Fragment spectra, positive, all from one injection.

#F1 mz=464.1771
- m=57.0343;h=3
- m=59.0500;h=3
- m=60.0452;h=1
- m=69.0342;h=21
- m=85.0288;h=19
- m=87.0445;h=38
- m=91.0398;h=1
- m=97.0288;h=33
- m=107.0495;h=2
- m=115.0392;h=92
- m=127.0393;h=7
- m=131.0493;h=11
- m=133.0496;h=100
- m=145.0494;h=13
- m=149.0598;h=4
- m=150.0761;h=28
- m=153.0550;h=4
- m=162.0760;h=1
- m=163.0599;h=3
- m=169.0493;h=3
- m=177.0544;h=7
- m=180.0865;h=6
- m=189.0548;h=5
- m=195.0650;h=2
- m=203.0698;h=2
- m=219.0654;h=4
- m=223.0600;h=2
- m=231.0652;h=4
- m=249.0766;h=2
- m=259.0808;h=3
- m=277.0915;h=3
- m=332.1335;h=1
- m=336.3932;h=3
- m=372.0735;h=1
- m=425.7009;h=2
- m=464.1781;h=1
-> Ion formula C19H30NO12+; adduct and structure open. Class: Organooxygen compounds. A better scan would help confirm this. Estimated probability 0.97. RT 3.1 min.
Peak formulas, by exact mass: 69.0342 C4H5O+ | 85.0288 C4H5O2+ | 87.0445 C4H7O2+ | 97.0288 C5H5O2+ | 115.0392 C5H7O3+ | 127.0393 C6H7O3+ | 131.0493 C9H7O+ | 133.0496 C5H9O4+ | 145.0494 C6H9O4+ | 150.0761 C5H12NO4+ | 153.0550 C8H9O3+ | 177.0544 C10H9O3+ | 180.0865 C6H14NO5+ | 189.0548 C11H9O3+ | 464.1781 precursor

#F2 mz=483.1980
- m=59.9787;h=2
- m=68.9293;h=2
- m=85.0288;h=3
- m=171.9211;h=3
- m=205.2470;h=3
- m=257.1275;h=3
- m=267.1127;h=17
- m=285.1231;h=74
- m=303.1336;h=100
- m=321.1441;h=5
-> Likely formula C22H30N2O10 ([M+H]+, ion C22H31N2O10+). Estimated probability 0.76. RT 3.2 min.
Peak formulas, by exact mass: 285.1231 C16H17N2O3+ | 303.1336 C16H19N2O4+ | 321.1441 C16H21N2O5+

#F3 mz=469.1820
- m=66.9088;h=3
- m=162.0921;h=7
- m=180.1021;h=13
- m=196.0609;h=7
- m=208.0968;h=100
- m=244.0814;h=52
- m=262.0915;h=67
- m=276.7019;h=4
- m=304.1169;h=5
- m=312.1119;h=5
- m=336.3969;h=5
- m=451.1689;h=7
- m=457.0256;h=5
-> Formula candidates: C21H29N2O10+ (73% of fragment height). The first would be C21H28N2O10 as [M+H]+. If C21H29N2O10+: fragment formulas: 304.1169 C16H18NO5+, 262.0915 C10H16NO7+, 244.0814 C10H14NO6+, 208.0968 C11H14NO3+, 196.0609 C9H10NO4+, 180.1021 C10H14NO2+, 162.0921 C10H12NO+. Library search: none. RT 3.3 min.

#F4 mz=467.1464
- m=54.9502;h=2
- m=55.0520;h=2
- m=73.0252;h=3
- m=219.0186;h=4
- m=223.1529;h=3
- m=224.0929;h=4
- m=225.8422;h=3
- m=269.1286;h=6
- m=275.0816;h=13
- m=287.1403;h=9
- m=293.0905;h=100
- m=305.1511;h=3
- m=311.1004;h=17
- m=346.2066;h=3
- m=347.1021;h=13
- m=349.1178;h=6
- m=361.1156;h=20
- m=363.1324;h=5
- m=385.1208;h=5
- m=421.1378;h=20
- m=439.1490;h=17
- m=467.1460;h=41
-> Reads as metal adduct ion. Estimated probability 0.54. RT 3.5 min.

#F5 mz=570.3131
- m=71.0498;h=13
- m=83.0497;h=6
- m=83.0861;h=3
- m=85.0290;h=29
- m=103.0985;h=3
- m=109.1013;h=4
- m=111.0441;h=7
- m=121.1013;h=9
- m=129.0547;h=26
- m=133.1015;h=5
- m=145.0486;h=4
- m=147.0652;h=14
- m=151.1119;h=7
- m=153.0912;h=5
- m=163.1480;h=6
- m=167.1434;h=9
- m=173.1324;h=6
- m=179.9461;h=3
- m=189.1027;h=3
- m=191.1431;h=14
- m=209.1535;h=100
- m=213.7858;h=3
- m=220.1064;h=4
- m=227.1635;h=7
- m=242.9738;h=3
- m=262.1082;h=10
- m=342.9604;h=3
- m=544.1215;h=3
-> Best ion formula, uncertain: C25H48NO13+. Estimated probability 0.61. RT 3.5 min.
Peak formulas, by exact mass: 71.0498 C4H7O+ | 83.0497 C5H7O+ | 85.0290 C4H5O2+ | 109.1013 C8H13+ | 111.0441 C6H7O2+ | 121.1013 C9H13+ | 129.0547 C6H9O3+ | 133.1015 C10H13+ | 147.0652 C6H11O4+ | 151.1119 C10H15O+ | 153.0912 C9H13O2+ | 163.1480 C12H19+ | 167.1434 C11H19O+ | 173.1324 C13H17+ | 191.1431 C13H19O+ | 209.1535 C13H21O2+ | 227.1635 C13H23O3+ | 262.1082 C14H16NO4+

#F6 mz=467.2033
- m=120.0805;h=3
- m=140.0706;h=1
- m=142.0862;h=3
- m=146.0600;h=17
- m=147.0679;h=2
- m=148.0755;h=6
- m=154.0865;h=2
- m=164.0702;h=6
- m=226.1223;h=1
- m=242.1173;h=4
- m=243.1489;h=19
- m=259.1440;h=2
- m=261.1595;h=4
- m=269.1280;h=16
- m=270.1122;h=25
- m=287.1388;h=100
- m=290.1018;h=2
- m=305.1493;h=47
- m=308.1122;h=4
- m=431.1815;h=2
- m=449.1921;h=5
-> Likely formula C22H30N2O9 ([M+H]+, ion C22H31N2O9+). Estimated probability 0.86. RT 3.5 min.
Peak formulas, by exact mass: 146.0600 C9H8NO+ | 148.0755 C9H10NO+ | 164.0702 C9H10NO2+ | 242.1173 C15H16NO2+ | 243.1489 C15H19N2O+ | 269.1280 C16H17N2O2+ | 270.1122 C16H16NO3+ | 287.1388 C16H19N2O3+ | 305.1493 C16H21N2O4+ | 308.1122 C15H18NO6+ | 449.1921 C22H29N2O8+ loss of H2O

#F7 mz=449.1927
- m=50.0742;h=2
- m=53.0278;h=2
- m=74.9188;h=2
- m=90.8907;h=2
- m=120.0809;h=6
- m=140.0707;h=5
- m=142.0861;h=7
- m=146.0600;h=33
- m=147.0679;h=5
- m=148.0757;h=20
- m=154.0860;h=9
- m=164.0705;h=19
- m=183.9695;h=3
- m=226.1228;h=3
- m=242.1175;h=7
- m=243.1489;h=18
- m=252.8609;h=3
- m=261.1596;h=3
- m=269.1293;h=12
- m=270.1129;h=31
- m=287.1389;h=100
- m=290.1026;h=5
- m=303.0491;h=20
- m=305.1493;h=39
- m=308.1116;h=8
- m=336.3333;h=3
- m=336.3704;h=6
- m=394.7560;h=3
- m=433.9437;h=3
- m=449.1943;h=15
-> Best ion formula, uncertain: C22H29N2O8+. Estimated probability 0.51. RT 3.5 min.
Peak formulas, by exact mass: 120.0809 C8H10N+ | 140.0707 C7H10NO2+ | 142.0861 C7H12NO2+ | 146.0600 C9H8NO+ | 148.0757 C9H10NO+ | 154.0860 C8H12NO2+ | 164.0705 C9H10NO2+ | 242.1175 C15H16NO2+ | 243.1489 C15H19N2O+ | 269.1293 C16H17N2O2+ | 270.1129 C16H16NO3+ | 287.1389 C16H19N2O3+ | 290.1026 C15H16NO5+ | 303.0491 C15H11O7+ | 305.1493 C16H21N2O4+ | 308.1116 C15H18NO6+ | 449.1943 precursor

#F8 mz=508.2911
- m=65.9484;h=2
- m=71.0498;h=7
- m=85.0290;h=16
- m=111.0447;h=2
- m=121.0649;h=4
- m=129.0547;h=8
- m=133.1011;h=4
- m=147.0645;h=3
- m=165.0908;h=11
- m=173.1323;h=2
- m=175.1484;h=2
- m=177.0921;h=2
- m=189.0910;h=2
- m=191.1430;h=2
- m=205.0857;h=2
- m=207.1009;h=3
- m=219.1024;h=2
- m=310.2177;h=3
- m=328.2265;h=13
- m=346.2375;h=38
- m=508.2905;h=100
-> Likely formula C27H41NO8 ([M+H]+, ion C27H42NO8+). Estimated probability 0.82. RT 3.6 min.
Peak formulas, by exact mass: 71.0498 C4H7O+ | 85.0290 C4H5O2+ | 111.0447 C6H7O2+ | 121.0649 C8H9O+ | 129.0547 C6H9O3+ | 133.1011 C10H13+ | 147.0645 C6H11O4+ | 165.0908 C10H13O2+ | 173.1323 C13H17+ | 175.1484 C13H19+ | 177.0921 C11H13O2+ | 189.0910 C12H13O2+ | 191.1430 C13H19O+ | 205.0857 C12H13O3+ | 207.1009 C12H15O3+ | 219.1024 C13H15O3+ | 310.2177 C21H28NO+ | 328.2265 C21H30NO2+ | 346.2375 C21H32NO3+ | 508.2905 precursor

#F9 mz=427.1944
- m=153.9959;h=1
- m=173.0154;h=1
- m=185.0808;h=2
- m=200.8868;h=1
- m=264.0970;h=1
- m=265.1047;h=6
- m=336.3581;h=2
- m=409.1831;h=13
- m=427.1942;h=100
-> Likely formula C19H32O9 ([M+Na]+, ion C19H32NaO9+). A better scan would help confirm this. Estimated probability 0.76. RT 3.6 min.
Peak formulas, by exact mass: 185.0808 C9H13O4+ | 264.0970 C12H17NaO5+• | 265.1047 C12H18NaO5+ | 409.1831 C19H30NaO8+ loss of H2O | 427.1942 precursor

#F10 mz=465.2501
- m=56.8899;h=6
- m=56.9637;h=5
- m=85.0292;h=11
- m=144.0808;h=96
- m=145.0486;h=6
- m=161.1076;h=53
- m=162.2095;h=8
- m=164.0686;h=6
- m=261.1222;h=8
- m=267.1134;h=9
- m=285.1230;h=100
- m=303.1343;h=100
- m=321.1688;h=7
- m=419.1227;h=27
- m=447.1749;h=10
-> Low-mass fragments fit 161.1076 C10H13N2+, 144.0808 C10H10N+, 85.0292 C4H5O2+. Formula candidates: C26H33N4O4+ (73% of fragment height). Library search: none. RT 3.6 min.

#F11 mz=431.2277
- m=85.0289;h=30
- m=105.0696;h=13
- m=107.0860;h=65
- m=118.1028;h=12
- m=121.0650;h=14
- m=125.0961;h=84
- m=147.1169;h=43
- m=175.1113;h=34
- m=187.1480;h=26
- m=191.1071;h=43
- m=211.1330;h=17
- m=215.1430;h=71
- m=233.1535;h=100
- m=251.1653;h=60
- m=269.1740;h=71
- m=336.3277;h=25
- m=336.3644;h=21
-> Precursor loses C6H10O5 to 269.1740, C6H12O6 to 251.1653. Formula candidates: C21H35O9+ (88% of fragment height). The first would be C21H34O9 as [M+H]+. If C21H35O9+: fragment formulas: 269.1740 C15H25O4+, 251.1653 C15H23O3+, 233.1535 C15H21O2+, 215.1430 C15H19O+, 211.1330 C12H19O3+, 191.1071 C12H15O2+, 187.1480 C14H19+, 175.1113 C12H15O+, 147.1169 C11H15+, 125.0961 C8H13O+, 121.0650 C8H9O+, 107.0860 C8H11+, 105.0696 C8H9+, 85.0289 C4H5O2+. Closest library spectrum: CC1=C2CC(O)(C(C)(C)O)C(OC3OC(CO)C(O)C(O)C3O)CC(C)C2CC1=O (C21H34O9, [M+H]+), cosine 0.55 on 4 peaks; too weak to name it. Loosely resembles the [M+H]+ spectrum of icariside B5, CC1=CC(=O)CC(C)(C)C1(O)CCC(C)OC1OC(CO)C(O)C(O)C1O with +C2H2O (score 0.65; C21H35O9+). RT 3.7 min.

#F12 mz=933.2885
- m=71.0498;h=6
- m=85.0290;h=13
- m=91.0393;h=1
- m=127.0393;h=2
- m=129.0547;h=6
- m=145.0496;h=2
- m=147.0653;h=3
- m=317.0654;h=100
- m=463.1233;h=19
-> Likely formula C40H52O25 ([M+H]+, ion C40H53O25+). Class: Flavonoids. Estimated probability 0.99. RT 3.7 min.
Peak formulas, by exact mass: 71.0498 C4H7O+ | 85.0290 C4H5O2+ | 129.0547 C6H9O3+ | 317.0654 C16H13O7+ | 463.1233 C22H23O11+
Structure candidates for C40H52O25 [M+H]+, most likely first: COc1cc(-c2oc3cc(OC4OC(C)C(O)C(O)C4O)cc(O)c3c(=O)c2OC2OC(COC3OC(CO)C(O)C(O)C3O)C(O)C(O)C2OC2OC(C)C(O)C(O)C2O)ccc1O (in silico), p=0.04 | COc1cc(-c2oc3cc(OC4OC(C)C(O)C(O)C4O)cc(O)c3c(=O)c2OC2OC(COC3OC(C)C(O)C(O)C3O)C(O)C(O)C2OC2OC(CO)C(O)C(O)C2O)ccc1O (in silico), p=0.04 | COc1cc(-c2oc3cc(OC4OC(CO)C(O)C(O)C4O)cc(O)c3c(=O)c2OC2OC(COC3OC(C)C(O)C(O)C3O)C(O)C(O)C2OC2OC(C)C(O)C(O)C2O)ccc1O, p=0.03 | something else, p=0.89

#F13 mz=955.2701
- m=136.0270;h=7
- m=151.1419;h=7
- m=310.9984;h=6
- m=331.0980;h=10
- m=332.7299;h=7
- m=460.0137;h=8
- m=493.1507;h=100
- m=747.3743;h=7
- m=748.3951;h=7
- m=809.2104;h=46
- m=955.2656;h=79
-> Likely formula C40H52O25 ([M+Na]+, ion C40H52NaO25+). Estimated probability 0.74. RT 3.7 min.
Peak formulas, by exact mass: 331.0980 C21H15O4+ | 809.2104 C34H42NaO21+ | 955.2656 precursor

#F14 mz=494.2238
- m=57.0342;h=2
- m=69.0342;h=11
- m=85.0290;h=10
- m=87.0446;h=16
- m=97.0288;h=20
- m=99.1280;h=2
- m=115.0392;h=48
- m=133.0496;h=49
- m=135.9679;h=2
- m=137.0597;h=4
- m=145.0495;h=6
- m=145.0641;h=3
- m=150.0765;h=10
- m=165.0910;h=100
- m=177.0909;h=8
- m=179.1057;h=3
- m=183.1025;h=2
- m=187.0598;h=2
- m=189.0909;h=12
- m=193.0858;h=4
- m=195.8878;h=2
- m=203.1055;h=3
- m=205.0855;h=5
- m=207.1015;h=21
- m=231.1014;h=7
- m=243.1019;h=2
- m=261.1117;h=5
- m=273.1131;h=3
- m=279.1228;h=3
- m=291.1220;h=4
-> Best ion formula, uncertain: C25H33N3NaO6+. Another ion of the same compound would help confirm this. Estimated probability 0.70. RT 3.8 min.
Peak formulas, by exact mass: 69.0342 C4H5O+ | 85.0290 C4H5O2+ | 87.0446 C4H7O2+ | 97.0288 C5H5O2+ | 115.0392 C5H7O3+ | 133.0496 C5H9O4+ | 137.0597 C8H9O2+ | 145.0495 C6H9O4+ | 150.0765 C5H12NO4+ | 165.0910 C10H13O2+ | 177.0909 C11H13O2+ | 189.0909 C12H13O2+ | 205.0855 C12H13O3+ | 207.1015 C12H15O3+ | 231.1014 C14H15O3+ | 261.1117 C15H17O4+

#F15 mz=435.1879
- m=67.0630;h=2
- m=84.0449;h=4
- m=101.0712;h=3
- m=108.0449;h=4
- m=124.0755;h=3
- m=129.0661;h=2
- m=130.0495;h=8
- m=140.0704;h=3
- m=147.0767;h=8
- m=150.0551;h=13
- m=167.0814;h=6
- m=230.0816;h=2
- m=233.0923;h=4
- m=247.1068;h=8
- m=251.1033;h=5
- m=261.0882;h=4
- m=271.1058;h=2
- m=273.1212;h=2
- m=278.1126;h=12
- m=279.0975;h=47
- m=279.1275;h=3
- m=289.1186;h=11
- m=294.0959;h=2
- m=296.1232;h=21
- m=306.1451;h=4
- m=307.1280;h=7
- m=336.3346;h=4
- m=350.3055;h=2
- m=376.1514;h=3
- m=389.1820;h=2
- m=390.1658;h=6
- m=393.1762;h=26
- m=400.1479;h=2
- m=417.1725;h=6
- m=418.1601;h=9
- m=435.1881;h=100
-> Likely formula C20H26N4O7 ([M+H]+, ion C20H27N4O7+). Estimated probability 0.83. RT 3.8 min.
Peak formulas, by exact mass: 84.0449 C4H6NO+ | 101.0712 C4H9N2O+ | 108.0449 C6H6NO+ | 124.0755 C7H10NO+ | 129.0661 C5H9N2O2+ | 130.0495 C5H8NO3+ | 140.0704 C7H10NO2+ | 147.0767 C5H11N2O3+ | 150.0551 C8H8NO2+ | 167.0814 C8H11N2O2+ | 233.0923 C12H13N2O3+ | 247.1068 C13H15N2O3+ | 251.1033 C12H15N2O4+ | 261.0882 C13H13N2O4+ | 278.1126 C13H16N3O4+ | 279.0975 C13H15N2O5+ | 289.1186 C15H17N2O4+ | 296.1232 C13H18N3O5+ | 306.1451 C15H20N3O4+ | 307.1280 C15H19N2O5+ | 376.1514 C18H22N3O6+ loss of C2H5NO | 389.1820 C19H25N4O5+ loss of CH2O2 | 390.1658 C19H24N3O6+ loss of CH3NO | 393.1762 C18H25N4O6+ loss of C2H2O | 418.1601 C20H24N3O7+ loss of NH3 | 435.1881 precursor

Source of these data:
Source: Cereus peruvianus
Instrument: Orbitrap Fusion
Setting: botanical garden, adult live plants
Material: leaf
Study: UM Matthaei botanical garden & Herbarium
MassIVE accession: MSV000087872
